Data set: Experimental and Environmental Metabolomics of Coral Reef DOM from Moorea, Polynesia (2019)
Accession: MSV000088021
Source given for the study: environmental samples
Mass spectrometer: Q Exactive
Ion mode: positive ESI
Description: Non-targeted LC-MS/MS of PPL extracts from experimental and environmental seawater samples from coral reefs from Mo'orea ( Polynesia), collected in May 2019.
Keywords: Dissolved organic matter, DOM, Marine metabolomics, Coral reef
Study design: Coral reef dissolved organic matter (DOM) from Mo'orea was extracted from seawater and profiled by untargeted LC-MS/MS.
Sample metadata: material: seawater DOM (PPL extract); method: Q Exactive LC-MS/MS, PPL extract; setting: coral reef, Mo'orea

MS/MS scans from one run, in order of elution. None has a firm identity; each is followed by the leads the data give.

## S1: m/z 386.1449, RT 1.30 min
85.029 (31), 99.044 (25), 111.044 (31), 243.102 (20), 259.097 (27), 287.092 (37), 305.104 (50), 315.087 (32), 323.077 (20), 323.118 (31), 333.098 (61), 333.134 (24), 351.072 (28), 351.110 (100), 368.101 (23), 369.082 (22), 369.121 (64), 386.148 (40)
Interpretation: C17H24NO9+; most likely C17H20O9 as [M+NH4]+. No structure assigned.

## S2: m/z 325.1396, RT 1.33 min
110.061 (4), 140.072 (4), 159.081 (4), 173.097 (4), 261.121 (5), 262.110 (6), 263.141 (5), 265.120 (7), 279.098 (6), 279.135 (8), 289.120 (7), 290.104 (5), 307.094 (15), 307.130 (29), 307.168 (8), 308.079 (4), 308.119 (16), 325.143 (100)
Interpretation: Precursor loses H2O to 307.130, CH2O2 to 279.135, C2H6O to 279.098, C2H4O2 to 265.120. No formula scored well. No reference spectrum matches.

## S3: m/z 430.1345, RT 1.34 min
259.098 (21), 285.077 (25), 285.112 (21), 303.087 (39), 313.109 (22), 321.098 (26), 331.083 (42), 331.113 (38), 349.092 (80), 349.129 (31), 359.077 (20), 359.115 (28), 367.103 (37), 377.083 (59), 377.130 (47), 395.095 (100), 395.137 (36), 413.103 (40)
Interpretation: C18H24NO11+; most likely C18H20O11 as [M+NH4]+. No structure assigned.

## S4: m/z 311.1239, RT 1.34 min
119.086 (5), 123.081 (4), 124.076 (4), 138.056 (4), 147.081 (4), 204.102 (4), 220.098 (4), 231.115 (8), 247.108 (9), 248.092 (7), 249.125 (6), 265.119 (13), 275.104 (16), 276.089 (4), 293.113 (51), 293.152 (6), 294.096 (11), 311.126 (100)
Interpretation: Precursor loses H2O to 293.113, 2 H2O to 275.104, CH2O2 to 265.119, CH2O2 + H2O to 247.108. C14H19N2O6+; most likely C14H18N2O6 as [M+H]+. No structure assigned.

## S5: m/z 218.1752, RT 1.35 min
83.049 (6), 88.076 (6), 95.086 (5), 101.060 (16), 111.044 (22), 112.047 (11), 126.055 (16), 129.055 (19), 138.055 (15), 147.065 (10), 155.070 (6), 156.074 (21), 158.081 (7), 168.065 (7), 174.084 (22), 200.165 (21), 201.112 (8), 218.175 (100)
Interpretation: Precursor loses H2O to 200.165. Assigned ions: 200.165 C11H22NO2+, 111.044 C6H7O2+. The ion is C11H24NO3+.

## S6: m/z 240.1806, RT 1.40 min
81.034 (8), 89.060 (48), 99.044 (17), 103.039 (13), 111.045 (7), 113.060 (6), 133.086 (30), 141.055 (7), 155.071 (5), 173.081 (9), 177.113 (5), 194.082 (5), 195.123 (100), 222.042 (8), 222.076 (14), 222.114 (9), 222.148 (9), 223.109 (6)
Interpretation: Precursor loses C2H7N to 195.123. C10H26NO5+; most likely C10H22O5 as [M+NH4]+. No structure assigned.
Chance of each structure for C10H22O5 [M+NH4]+: 3,6,9,12-Tetraoxatetradecan-1-ol, CCOCCOCCOCCOCCO, p=43%; not listed, p=57%

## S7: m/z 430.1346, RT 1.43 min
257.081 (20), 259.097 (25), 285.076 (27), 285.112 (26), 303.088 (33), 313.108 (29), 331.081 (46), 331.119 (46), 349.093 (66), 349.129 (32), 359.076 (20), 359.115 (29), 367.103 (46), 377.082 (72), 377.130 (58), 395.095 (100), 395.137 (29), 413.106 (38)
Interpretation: C18H24NO11+; most likely C18H20O11 as [M+NH4]+. No structure assigned.

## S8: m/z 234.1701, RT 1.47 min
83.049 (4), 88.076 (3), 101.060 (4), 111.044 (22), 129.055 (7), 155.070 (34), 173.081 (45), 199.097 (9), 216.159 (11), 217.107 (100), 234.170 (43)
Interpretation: Precursor loses H2O to 216.159. The ion is C11H24NO4+. A better scan would help confirm this. Some main peaks are unassigned, so the spectrum may be mixed.

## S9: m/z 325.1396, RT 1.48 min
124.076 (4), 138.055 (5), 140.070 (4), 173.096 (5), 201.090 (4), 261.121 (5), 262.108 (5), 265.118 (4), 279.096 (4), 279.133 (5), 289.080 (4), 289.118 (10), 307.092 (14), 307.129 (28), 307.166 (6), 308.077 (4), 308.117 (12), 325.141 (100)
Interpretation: Precursor loses H2O to 307.129, 2 H2O to 289.118, CH2O2 to 279.133, C2H4O2 to 265.118. C15H21N2O6+; most likely C15H20N2O6 as [M+H]+. No structure assigned.

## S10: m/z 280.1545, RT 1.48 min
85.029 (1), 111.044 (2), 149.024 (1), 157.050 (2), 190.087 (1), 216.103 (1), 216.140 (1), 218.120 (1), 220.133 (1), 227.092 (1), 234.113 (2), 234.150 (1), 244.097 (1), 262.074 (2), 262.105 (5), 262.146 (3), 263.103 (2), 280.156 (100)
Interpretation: Precursor loses CH2O2 to 234.150, C2H6O to 234.113, C2H4O2 to 220.133, CH2O2 + H2O to 216.140. The ion is C15H22NO4+.

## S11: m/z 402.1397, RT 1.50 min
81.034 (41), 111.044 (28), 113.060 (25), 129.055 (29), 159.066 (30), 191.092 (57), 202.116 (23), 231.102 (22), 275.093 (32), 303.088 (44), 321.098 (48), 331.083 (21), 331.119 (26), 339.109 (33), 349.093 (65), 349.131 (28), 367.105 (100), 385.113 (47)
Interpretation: Precursor loses NH3 to 385.113. C17H24NO10+; most likely C17H20O10 as [M+NH4]+. No structure assigned.

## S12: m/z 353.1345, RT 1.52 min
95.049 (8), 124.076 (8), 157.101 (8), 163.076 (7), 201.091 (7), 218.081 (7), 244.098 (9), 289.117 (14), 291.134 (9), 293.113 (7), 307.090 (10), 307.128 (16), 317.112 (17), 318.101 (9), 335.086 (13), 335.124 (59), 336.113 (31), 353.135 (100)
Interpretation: Precursor loses H2O to 335.124, 2 H2O to 317.112, C2H4O2 to 293.113. Ion formula probably C16H21N2O7+.

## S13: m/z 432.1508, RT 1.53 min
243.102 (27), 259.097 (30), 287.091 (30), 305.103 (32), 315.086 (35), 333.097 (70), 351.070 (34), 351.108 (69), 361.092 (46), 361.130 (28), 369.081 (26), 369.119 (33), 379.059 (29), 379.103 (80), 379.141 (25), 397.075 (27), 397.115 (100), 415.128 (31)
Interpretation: C18H26NO11+; most likely C18H22O11 as [M+NH4]+. No structure assigned.

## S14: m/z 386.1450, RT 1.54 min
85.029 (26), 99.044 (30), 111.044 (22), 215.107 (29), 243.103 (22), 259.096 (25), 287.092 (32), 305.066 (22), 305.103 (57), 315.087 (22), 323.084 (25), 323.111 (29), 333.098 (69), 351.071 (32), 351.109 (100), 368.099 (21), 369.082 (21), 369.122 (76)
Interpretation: Fragments: 333.098 C17H17O7+, 305.103 C16H17O6+. C17H24NO9+; most likely C17H20O9 as [M+NH4]+. No structure assigned.

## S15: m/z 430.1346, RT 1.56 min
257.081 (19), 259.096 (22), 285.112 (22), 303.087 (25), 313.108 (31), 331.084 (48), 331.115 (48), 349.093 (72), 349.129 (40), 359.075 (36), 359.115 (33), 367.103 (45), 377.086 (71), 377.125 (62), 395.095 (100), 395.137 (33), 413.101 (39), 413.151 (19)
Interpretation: Peaks explained: 377.086 C18H17O9+, 367.103 C17H19O9+, 349.093 C17H17O8+, 303.087 C16H15O6+. C18H24NO11+; most likely C18H20O11 as [M+NH4]+. No structure assigned.

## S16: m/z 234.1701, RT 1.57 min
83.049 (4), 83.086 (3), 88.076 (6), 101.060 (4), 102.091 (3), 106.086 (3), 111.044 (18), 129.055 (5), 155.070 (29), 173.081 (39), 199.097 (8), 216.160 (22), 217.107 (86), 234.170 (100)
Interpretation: Precursor loses H2O to 216.160. The ion is C11H24NO4+. A better scan would help confirm this.

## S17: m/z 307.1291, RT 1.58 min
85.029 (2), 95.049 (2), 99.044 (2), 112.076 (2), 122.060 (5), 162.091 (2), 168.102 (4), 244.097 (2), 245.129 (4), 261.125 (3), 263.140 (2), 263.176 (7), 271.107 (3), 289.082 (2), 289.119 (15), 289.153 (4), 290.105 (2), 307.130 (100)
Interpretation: Precursor loses H2O to 289.119, 2 H2O to 271.107, CO2 to 263.140. Fragments: 289.119 C15H17N2O4+, 245.129 C14H17N2O2+, 122.060 C7H8NO+. Ion formula probably C15H19N2O5+.

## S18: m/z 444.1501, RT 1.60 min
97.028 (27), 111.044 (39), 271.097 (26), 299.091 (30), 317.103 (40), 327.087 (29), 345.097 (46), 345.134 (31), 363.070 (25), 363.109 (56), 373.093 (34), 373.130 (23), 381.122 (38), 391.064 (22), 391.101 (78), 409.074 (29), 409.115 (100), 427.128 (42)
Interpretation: Peaks explained: 363.109 C18H19O8+, 345.097 C18H17O7+, 317.103 C17H17O6+, 111.044 C6H7O2+. C19H26NO11+; most likely C19H22O11 as [M+NH4]+. No structure assigned.

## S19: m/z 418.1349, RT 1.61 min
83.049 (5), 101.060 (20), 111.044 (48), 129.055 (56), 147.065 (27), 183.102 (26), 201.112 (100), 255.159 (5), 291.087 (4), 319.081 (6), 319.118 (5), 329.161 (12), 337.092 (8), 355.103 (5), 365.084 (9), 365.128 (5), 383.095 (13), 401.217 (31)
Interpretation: Ion formula probably C17H24NO11+.

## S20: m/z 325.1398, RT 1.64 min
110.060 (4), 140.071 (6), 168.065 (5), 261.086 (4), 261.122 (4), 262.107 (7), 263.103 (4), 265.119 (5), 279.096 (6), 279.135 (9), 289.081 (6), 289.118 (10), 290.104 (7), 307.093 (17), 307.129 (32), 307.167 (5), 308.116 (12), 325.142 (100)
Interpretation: Precursor loses H2O to 307.129, H2O + NH3 to 290.104, 2 H2O to 289.118, CH2O2 to 279.135. C15H21N2O6+; most likely C15H20N2O6 as [M+H]+. No structure assigned.

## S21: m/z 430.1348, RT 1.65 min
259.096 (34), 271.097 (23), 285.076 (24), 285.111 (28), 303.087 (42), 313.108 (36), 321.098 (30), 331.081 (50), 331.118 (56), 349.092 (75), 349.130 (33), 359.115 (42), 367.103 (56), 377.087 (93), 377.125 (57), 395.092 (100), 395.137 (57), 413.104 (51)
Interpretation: C18H24NO11+; most likely C18H20O11 as [M+NH4]+. No structure assigned.

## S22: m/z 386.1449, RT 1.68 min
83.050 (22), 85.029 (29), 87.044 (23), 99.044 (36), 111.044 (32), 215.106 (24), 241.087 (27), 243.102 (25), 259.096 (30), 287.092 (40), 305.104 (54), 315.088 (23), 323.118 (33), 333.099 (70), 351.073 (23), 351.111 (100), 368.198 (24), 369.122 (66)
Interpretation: C17H24NO9+; most likely C17H20O9 as [M+NH4]+. No structure assigned.

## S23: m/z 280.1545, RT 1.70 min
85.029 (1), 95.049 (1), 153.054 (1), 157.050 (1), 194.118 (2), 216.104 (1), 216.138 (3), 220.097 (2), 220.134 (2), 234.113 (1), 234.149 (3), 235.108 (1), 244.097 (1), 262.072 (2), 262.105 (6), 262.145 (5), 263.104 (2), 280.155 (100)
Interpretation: Precursor loses H2O to 262.145, CH2O2 to 234.149, C2H4O2 to 220.134, CH2O2 + H2O to 216.138. Ion formula probably C15H22NO4+.

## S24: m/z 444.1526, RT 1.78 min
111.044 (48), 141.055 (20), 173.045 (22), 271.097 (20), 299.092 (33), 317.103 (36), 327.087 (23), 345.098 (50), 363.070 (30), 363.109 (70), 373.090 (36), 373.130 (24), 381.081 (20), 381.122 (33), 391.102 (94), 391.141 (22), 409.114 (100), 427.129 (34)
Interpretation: By mass alone: 173.045 C7H9O5+, 141.055 C7H9O3+, 111.044 C6H7O2+. No formula scored well. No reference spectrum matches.

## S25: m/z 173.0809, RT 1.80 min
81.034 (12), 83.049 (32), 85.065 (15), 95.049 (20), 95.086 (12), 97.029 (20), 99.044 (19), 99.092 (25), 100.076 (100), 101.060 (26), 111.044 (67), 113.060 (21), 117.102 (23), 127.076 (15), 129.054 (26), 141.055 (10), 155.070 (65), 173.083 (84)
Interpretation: Precursor loses H2O to 155.070, CH4O to 141.055, CH2O2 to 127.076, C2H4O2 to 113.060. By mass alone: 155.070 C8H11O3+, 129.054 C6H9O3+, 113.060 C6H9O2+, 111.044 C6H7O2+, 101.060 C5H9O2+, 100.076 C5H10NO+, 99.092 C5H11N2+, 83.049 C5H7O+. No formula scored well. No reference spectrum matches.
